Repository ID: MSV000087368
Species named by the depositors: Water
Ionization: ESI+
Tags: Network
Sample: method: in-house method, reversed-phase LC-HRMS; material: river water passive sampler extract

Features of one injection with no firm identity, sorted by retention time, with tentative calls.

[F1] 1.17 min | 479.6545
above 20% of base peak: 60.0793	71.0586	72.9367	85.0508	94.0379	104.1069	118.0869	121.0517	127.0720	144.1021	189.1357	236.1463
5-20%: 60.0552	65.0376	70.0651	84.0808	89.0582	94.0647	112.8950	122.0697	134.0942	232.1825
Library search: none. Formula: undetermined. Fragments with one fitting formula: 144.1021 C7H14NO2+, 104.1069 C5H14NO+, 84.0808 C5H10N+, 70.0651 C4H8N+.

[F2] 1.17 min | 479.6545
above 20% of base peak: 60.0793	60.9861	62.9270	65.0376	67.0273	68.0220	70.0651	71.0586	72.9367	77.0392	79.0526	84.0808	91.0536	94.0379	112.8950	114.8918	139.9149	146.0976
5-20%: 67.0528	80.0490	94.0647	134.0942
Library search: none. Formula: undetermined. Fragments with one fitting formula: 84.0808 C5H10N+, 70.0651 C4H8N+.

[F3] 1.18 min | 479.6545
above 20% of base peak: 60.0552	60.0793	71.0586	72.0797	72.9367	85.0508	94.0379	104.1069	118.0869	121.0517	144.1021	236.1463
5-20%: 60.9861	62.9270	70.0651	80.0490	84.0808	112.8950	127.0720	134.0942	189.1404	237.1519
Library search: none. Formula: undetermined. Fragments with one fitting formula: 144.1021 C7H14NO2+, 104.1069 C5H14NO+, 84.0808 C5H10N+, 70.0651 C4H8N+.
